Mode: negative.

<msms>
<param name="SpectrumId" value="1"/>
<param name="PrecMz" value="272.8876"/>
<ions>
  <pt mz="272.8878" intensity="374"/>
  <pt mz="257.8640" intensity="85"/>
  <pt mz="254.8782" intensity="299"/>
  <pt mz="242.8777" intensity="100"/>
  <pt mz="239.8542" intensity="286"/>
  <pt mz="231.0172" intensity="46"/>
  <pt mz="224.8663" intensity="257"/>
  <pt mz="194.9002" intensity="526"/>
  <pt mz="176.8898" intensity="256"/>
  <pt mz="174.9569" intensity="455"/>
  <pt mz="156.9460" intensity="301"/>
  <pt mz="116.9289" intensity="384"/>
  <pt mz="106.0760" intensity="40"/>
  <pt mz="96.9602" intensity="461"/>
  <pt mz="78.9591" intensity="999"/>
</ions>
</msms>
Reads as inorganic or metal-containing ion. Retention time: 775 s. Energy setting: 40.

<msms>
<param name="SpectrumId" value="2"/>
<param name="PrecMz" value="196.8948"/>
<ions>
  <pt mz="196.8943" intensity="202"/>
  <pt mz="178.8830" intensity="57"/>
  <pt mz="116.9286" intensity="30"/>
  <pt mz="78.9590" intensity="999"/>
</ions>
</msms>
Reads as inorganic or metal-containing ion. The spectrum may be mixed. Retention time: 775 s. Energy setting: 40.

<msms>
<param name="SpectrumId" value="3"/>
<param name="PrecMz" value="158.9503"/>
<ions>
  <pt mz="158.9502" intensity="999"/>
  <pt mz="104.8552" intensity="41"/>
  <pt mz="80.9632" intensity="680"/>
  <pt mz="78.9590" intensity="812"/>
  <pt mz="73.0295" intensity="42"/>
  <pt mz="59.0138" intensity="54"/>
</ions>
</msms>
No formula scored well. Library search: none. Retention time: 775 s. Energy setting: 40.

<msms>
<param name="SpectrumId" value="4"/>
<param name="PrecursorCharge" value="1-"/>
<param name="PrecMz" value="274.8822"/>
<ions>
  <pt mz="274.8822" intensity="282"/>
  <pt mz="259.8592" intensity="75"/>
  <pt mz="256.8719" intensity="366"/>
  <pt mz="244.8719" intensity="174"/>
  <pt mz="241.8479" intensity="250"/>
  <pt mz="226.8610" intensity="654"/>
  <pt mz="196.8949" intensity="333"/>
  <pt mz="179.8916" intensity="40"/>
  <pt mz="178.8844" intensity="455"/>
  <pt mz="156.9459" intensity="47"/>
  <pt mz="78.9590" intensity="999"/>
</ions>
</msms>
Reads as inorganic or metal-containing ion. Retention time: 776 s. Energy setting: 40.

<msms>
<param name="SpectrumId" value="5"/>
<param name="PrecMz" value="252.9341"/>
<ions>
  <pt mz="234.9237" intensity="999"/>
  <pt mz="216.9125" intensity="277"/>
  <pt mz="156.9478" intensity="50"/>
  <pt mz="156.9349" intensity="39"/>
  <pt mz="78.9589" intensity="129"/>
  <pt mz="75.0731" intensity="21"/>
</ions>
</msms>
Reads as inorganic or metal-containing ion. Retention time: 776 s. Energy setting: 40.

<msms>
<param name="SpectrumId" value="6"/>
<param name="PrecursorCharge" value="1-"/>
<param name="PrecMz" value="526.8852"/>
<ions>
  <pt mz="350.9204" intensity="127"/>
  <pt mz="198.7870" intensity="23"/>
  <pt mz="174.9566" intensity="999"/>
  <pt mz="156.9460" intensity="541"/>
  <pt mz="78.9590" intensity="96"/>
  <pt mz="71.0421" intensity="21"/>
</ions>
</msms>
Reads as inorganic or metal-containing ion. Retention time: 776 s. Energy setting: 40.

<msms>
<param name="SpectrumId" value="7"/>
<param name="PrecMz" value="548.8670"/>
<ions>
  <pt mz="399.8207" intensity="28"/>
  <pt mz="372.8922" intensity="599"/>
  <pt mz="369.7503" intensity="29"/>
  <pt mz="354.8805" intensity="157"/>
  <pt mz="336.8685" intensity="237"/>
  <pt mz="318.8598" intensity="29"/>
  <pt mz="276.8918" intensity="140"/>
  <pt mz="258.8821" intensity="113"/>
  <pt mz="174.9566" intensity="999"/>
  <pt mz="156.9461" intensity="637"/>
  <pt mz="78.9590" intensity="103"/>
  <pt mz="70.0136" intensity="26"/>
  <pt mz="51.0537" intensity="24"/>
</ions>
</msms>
Reads as inorganic or metal-containing ion. Retention time: 777 s. Energy setting: 40.

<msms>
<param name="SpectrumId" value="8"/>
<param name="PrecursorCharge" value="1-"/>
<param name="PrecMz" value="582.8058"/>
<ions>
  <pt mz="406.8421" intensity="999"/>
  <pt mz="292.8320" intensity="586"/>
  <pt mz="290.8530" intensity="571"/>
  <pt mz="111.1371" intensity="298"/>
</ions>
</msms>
Reads as inorganic or metal-containing ion. Retention time: 777 s. Energy setting: 40.

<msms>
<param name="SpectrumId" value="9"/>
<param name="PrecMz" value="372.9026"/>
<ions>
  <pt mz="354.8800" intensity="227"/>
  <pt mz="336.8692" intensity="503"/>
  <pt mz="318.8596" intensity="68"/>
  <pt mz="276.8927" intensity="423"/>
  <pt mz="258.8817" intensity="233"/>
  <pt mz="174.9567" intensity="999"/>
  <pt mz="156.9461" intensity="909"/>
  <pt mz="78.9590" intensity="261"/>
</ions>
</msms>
Reads as inorganic or metal-containing ion. Retention time: 777 s. Energy setting: 40.

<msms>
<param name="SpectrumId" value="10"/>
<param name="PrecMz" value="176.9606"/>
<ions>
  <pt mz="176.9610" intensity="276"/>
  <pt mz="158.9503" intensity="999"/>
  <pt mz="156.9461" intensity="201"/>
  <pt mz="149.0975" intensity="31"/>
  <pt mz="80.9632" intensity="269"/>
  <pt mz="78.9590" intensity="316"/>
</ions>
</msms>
Reads as inorganic or metal-containing ion. Retention time: 777 s. Energy setting: 40.

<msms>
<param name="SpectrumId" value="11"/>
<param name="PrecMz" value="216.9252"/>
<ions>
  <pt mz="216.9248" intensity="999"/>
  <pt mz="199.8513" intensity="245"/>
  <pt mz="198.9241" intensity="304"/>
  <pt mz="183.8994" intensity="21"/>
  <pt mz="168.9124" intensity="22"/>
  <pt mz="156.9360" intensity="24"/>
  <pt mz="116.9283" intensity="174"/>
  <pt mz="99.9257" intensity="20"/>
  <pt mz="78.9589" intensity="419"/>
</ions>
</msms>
Reads as inorganic or metal-containing ion. Retention time: 778 s. Energy setting: 40.

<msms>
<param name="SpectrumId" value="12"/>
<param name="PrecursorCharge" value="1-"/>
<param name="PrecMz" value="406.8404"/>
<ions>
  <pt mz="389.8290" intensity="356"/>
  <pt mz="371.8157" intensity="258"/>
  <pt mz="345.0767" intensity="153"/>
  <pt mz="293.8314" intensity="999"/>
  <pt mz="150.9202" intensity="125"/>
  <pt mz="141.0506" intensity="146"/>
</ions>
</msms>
Reads as inorganic or metal-containing ion. This scan alone may not settle the call. Retention time: 778 s. Energy setting: 40.

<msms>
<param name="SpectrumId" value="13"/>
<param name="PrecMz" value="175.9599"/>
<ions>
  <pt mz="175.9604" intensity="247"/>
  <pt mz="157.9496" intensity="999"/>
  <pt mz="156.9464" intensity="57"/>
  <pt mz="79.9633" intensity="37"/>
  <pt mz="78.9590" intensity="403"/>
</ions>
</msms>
Reads as inorganic or metal-containing ion. Retention time: 778 s. Energy setting: 40.

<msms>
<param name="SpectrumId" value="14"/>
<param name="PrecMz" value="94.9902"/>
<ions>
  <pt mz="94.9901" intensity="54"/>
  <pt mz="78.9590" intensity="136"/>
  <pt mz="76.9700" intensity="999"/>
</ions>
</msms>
Best ion formula, uncertain: CH4O3P-. Much of the strong signal is not assigned to this ion. The spectrum may be mixed. Retention time: 778 s. Energy setting: 40.

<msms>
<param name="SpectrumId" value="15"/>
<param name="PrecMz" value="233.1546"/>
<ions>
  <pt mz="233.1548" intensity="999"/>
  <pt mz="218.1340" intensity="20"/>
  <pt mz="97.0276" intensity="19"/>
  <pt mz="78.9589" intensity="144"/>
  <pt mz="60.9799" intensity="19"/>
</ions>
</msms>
Best ion formula, uncertain: C15H21O2-. This scan alone may not settle the call. Retention time: 778 s. Energy setting: 40.

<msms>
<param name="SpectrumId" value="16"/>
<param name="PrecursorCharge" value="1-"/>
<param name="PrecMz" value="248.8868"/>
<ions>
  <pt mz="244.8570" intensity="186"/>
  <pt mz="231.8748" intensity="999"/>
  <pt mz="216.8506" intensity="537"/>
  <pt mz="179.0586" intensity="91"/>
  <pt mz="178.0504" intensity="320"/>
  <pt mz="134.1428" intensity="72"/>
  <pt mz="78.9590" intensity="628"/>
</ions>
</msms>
Reads as inorganic or metal-containing ion. Retention time: 779 s. Energy setting: 40.

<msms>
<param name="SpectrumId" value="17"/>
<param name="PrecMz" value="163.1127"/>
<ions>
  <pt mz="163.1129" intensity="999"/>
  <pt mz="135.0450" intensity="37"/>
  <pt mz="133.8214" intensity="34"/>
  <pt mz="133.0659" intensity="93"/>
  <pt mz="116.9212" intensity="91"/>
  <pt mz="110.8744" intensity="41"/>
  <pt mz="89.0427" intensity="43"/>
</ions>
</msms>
Best ion formula, uncertain: C11H15O-. The spectrum may be mixed. Retention time: 780 s. Energy setting: 40.

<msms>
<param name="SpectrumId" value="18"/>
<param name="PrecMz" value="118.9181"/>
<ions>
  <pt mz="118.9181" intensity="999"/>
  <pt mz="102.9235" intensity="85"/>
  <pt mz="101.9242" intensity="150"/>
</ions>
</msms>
Reads as inorganic or metal-containing ion. This scan alone may not settle the call. The spectrum may be mixed. Retention time: 780 s. Energy setting: 40.

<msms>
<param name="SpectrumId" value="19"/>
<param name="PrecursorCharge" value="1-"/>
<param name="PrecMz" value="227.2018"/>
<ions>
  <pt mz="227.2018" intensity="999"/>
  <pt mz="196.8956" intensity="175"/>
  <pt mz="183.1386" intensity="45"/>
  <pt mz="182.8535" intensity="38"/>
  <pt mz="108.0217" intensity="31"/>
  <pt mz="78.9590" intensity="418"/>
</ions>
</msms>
Best ion formula, uncertain: C14H27O2-. Retention time: 780 s. Energy setting: 40.

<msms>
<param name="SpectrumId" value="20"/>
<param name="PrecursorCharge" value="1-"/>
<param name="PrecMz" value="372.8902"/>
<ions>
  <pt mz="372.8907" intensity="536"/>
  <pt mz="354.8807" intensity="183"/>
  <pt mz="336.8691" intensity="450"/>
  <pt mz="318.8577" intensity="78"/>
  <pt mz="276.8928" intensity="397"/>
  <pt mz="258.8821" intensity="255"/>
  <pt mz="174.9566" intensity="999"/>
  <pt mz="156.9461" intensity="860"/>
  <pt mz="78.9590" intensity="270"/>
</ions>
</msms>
Reads as inorganic or metal-containing ion. The spectrum may be mixed. Retention time: 781 s. Energy setting: 40.

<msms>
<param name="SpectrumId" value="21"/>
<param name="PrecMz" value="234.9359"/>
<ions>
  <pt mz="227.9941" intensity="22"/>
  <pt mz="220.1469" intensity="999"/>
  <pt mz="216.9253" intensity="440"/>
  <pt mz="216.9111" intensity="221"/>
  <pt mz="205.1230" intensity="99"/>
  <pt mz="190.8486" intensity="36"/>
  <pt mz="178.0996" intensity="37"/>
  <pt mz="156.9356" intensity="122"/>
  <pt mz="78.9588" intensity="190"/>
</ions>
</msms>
Reads as inorganic or metal-containing ion. The spectrum may be mixed. Retention time: 781 s. Energy setting: 40.

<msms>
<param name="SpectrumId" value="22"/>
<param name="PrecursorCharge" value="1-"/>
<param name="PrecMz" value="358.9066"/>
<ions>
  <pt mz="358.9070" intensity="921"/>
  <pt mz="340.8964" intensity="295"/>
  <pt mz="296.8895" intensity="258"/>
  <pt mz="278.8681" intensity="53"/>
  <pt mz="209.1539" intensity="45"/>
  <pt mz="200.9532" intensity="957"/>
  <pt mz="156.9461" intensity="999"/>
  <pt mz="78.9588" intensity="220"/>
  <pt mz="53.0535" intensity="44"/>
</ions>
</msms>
Reads as inorganic or metal-containing ion. Retention time: 781 s. Energy setting: 40.

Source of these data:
Acquired on: Thermo Q Exactive HF-X Orbitrap
Study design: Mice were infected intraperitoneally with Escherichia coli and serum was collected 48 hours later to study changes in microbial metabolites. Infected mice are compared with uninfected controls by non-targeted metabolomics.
Run details: method: negative ion data-dependent MS/MS; run type: pooled QC; material: Blood (serum); chromatography: HILIC; SeQuant ZIC- pHILIC (150 x 2.1mm,5um)
Study: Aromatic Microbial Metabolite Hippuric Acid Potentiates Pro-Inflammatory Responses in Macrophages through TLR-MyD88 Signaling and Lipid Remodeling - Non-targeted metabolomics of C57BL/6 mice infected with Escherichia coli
